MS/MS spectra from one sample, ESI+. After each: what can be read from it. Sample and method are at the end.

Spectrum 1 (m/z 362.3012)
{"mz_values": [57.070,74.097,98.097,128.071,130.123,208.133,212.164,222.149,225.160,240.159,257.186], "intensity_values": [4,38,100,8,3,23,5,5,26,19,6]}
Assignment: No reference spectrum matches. Ranked ion formulas (unconfirmed): C18H40N3O4+, score 0.30. By mass alone: 128.071 C6H10NO2+, 98.097 C6H12N+, 74.097 C4H12N+. tR 219 s.

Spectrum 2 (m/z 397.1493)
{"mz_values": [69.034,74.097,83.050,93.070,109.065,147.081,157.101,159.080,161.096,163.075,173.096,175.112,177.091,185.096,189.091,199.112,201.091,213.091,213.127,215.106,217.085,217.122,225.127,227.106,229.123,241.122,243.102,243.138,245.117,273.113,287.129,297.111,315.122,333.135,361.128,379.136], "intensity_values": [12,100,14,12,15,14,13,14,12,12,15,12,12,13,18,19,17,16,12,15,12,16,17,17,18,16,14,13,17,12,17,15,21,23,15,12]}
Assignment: C19H25O9+; most likely C19H24O9 as [M+H]+. No structure assigned. tR 222 s.
Assigned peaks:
  m/z 69.034 C4H5O+
  m/z 83.050 C5H7O+
  m/z 93.070 C7H9+
  m/z 109.065 C7H9O+
  m/z 147.081 C10H11O+
  m/z 157.101 C12H13+
  m/z 159.080 C11H11O+
  m/z 161.096 C11H13O+
  m/z 163.075 C10H11O2+
  m/z 173.096 C12H13O+
  m/z 175.112 C12H15O+
  m/z 177.091 C11H13O2+
  m/z 185.096 C13H13O+
  m/z 189.091 C12H13O2+
  m/z 199.112 C14H15O+
  m/z 201.091 C13H13O2+
  m/z 213.091 C14H13O2+
  m/z 213.127 C15H17O+
  m/z 215.106 C14H15O2+
  m/z 217.122 C14H17O2+
  m/z 225.127 C16H17O+
  m/z 227.106 C15H15O2+
  m/z 229.123 C15H17O2+
  m/z 243.102 C15H15O3+
  m/z 243.138 C16H19O2+
  m/z 273.113 C16H17O4+
  m/z 287.129 C17H19O4+
  m/z 333.135 C18H21O6+ (CH2O2 + H2O lost)

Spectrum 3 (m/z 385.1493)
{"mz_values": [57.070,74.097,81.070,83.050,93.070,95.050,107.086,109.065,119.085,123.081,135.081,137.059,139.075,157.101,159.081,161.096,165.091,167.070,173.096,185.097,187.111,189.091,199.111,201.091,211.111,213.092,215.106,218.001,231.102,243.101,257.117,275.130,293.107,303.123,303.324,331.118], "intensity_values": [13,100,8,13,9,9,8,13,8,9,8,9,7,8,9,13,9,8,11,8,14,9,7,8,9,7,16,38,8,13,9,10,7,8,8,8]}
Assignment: C18H25O9+; most likely C18H24O9 as [M+H]+. No structure assigned. Some main peaks are unassigned, so the spectrum may be mixed. tR 225 s.

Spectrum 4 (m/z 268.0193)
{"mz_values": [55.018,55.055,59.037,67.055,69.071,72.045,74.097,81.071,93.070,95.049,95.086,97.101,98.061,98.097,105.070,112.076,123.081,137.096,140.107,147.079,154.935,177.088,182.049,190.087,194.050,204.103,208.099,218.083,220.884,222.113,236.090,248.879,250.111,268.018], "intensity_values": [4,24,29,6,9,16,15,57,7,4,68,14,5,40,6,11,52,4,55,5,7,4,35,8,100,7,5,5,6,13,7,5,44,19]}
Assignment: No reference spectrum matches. Ranked ion formulas (unconfirmed): C12H11ClNO2S+, score 0.91. The first would be C12H10ClNO2S as [M+H]+. If C12H11ClNO2S+: fragment formulas: 105.070 C8H9+, 98.061 C5H8NO+, 95.049 C6H7O+, 93.070 C7H9+, 81.071 C6H9+, 72.045 C3H6NO+, 67.055 C5H7+, 55.055 C4H7+, 55.018 C3H3O+. tR 226 s.

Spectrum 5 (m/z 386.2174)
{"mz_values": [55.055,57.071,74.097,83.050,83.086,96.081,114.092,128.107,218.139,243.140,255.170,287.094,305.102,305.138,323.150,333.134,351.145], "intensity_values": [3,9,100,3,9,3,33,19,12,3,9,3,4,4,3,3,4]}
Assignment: Ion formula probably C19H32NO7+. This ion alone may not settle the call. tR 230 s.
Assigned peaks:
  m/z 57.071 C4H9+
  m/z 74.097 C4H12N+
  m/z 83.086 C6H11+
  m/z 114.092 C6H12NO+
  m/z 128.107 C7H14NO+
  m/z 218.139 C10H20NO4+

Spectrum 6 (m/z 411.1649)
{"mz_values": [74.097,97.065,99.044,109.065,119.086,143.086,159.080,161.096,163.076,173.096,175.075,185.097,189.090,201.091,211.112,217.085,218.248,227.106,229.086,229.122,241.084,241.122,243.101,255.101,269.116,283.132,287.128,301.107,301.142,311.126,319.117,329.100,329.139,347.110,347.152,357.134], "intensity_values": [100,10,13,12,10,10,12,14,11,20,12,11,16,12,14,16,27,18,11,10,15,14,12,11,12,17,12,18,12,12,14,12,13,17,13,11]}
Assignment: Ion formula C20H27O9+; adduct and structure open. This scan alone may not settle the call. tR 221 s.

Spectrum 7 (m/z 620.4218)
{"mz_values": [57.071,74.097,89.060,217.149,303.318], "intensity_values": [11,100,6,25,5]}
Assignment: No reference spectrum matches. No formula scored well. By mass alone: 89.060 C4H9O2+, 74.097 C4H12N+. tR 225 s.

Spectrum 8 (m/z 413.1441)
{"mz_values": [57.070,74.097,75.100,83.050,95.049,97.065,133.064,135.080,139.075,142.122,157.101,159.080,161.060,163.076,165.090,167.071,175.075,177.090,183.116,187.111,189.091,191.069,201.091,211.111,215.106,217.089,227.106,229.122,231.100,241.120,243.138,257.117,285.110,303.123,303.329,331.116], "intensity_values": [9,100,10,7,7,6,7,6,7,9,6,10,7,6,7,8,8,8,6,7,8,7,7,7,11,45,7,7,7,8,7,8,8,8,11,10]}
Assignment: Ion formula C19H25O10+; adduct and structure open. This scan alone may not settle the call. Some main peaks are unassigned, so the spectrum may be mixed. tR 234 s.

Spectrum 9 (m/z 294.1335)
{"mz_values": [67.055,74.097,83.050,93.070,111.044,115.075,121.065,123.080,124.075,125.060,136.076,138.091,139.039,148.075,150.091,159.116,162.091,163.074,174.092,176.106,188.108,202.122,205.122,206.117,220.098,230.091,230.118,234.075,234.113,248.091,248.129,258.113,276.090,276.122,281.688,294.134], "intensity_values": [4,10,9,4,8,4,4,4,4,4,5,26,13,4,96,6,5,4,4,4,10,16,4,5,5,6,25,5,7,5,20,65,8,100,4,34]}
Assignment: C15H20NO5+; most likely C15H19NO5 as [M+H]+. No structure assigned. tR 217 s.
Assigned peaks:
  m/z 67.055 C5H7+
  m/z 74.097 C4H12N+
  m/z 83.050 C5H7O+
  m/z 111.044 C6H7O2+
  m/z 115.075 C6H11O2+
  m/z 121.065 C8H9O+
  m/z 136.076 C8H10NO+
  m/z 138.091 C8H12NO+
  m/z 139.039 C7H7O3+
  m/z 150.091 C9H12NO+
  m/z 159.116 C12H15+
  m/z 162.091 C10H12NO+
  m/z 188.108 C12H14NO+
  m/z 202.122 C13H16NO+ (C2H4O4 lost)
  m/z 220.098 C12H14NO3+ (C3H6O2 lost)
  m/z 230.118 C14H16NO2+ (CH2O2 + H2O lost)
  m/z 234.113 C13H16NO3+ (C2H4O2 lost)
  m/z 248.091 C13H14NO4+ (C2H6O lost)
  m/z 248.129 C14H18NO3+ (CH2O2 lost)
  m/z 258.113 C15H16NO3+ (2 H2O lost)
  m/z 294.134 C15H20NO5+ precursor

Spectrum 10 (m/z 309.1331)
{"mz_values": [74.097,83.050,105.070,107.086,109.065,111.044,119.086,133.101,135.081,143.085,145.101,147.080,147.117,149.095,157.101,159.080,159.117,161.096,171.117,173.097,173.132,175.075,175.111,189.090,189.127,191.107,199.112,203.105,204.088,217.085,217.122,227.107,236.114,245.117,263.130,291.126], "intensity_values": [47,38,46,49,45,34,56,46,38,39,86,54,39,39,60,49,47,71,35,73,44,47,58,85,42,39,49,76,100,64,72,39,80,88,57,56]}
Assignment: C16H21O6+; most likely C16H20O6 as [M+H]+. No structure assigned. tR 218 s.
Candidates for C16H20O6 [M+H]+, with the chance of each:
  Cornexistin, CC=C1CC2=C(C(=O)OC2=O)C(CCC)C(O)C(=O)CC1O 0.13
  none of these 0.87
Assigned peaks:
  m/z 83.050 C5H7O+
  m/z 105.070 C8H9+
  m/z 107.086 C8H11+
  m/z 109.065 C7H9O+
  m/z 111.044 C6H7O2+
  m/z 119.086 C9H11+
  m/z 133.101 C10H13+
  m/z 135.081 C9H11O+
  m/z 143.085 C11H11+
  m/z 145.101 C11H13+
  m/z 147.080 C10H11O+
  m/z 147.117 C11H15+
  m/z 149.095 C10H13O+
  m/z 157.101 C12H13+
  m/z 159.080 C11H11O+
  m/z 159.117 C12H15+
  m/z 161.096 C11H13O+
  m/z 171.117 C13H15+
  m/z 173.097 C12H13O+
  m/z 173.132 C13H17+
  m/z 175.111 C12H15O+
  m/z 189.127 C13H17O+
  m/z 191.107 C12H15O2+
  m/z 199.112 C14H15O+
  m/z 217.122 C14H17O2+ (C2H4O4 lost)
  m/z 227.107 C15H15O2+ (CH6O4 lost)
  m/z 245.117 C15H17O3+ (CH2O2 + H2O lost)

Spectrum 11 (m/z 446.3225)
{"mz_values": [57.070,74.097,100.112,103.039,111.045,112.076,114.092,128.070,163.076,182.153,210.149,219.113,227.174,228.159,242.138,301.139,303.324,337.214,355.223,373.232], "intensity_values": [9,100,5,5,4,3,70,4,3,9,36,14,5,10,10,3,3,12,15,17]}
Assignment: [M+NH4]+ of C22H40N2O6; a weak lead is O=C(O)CCCCCC(=O)NCCCCCCCCNC(=O)CCCCCC(=O)O or something close to it. Class: Fatty Acyls. tR 234 s.
Assigned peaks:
  m/z 57.070 C4H9+
  m/z 74.097 C4H12N+
  m/z 100.112 C6H14N+
  m/z 103.039 C4H7O3+
  m/z 114.092 C6H12NO+
  m/z 182.153 C11H20NO+
  m/z 210.149 C12H20NO2+
  m/z 219.113 C12H15N2O2+

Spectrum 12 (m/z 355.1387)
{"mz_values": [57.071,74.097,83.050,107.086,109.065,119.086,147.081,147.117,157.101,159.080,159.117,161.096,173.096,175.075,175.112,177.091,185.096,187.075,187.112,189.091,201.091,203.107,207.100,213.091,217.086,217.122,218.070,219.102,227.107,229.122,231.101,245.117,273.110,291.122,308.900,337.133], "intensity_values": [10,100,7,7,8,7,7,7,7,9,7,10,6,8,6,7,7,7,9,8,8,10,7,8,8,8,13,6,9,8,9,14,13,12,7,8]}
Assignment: C17H23O8+; most likely C17H22O8 as [M+H]+. No structure assigned. Some main peaks are unassigned, so the spectrum may be mixed. tR 225 s.

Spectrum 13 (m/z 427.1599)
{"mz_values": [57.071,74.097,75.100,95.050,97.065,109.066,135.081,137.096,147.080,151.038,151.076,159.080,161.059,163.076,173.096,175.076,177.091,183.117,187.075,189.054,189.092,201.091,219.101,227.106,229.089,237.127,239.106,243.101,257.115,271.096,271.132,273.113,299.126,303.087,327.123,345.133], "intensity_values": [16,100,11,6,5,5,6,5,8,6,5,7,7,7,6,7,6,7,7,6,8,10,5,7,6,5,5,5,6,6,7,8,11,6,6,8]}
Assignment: Ion formula probably C20H27O10+. This ion alone may not settle the call. Some main peaks are unassigned, so the spectrum may be mixed. tR 219 s.

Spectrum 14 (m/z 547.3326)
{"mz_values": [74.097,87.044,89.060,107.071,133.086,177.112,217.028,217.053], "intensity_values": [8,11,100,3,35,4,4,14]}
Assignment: [M+H]+ of C24H50O13, probably dodecaethylene glycol, OCCOCCOCCOCCOCCOCCOCCOCCOCCOCCOCCOCCO. Class: Organooxygen compounds. tR 225 s.
Candidates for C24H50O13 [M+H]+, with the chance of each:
  dodecaethylene glycol, OCCOCCOCCOCCOCCOCCOCCOCCOCCOCCOCCOCCO 0.82
  none of these 0.18
Assigned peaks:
  m/z 87.044 C4H7O2+
  m/z 89.060 C4H9O2+
  m/z 133.086 C6H13O3+
  m/z 177.112 C8H17O4+

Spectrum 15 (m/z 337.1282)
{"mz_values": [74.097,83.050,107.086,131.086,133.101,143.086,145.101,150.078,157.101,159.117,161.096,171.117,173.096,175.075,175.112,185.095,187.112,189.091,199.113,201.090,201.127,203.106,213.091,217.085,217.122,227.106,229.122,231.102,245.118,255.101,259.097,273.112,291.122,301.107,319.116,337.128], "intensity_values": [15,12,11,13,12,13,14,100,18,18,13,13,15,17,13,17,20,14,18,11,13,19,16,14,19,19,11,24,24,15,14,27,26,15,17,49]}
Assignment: Probably not a sample metabolite as such: calcium adduct ion, CaC14H26O5Na+. tR 225 s.

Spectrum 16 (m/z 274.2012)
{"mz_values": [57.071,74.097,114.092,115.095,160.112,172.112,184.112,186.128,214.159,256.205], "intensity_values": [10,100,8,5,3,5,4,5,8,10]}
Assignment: Ion formula C14H28NO4+; adduct and structure open. This scan alone may not settle the call. tR 215 s.
Assigned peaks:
  m/z 57.071 C4H9+
  m/z 74.097 C4H12N+
  m/z 114.092 C6H12NO+
  m/z 172.112 C12H14N+
  m/z 186.128 C13H16N+ (CH12O4 lost)

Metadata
Source given for the study: environmental samples
MS platform: Q Exactive
Sample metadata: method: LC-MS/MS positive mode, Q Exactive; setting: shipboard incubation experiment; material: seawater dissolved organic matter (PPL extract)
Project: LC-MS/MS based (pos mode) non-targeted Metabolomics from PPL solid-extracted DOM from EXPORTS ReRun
Keywords: dom, EXPORTS, Marine Metabolomics
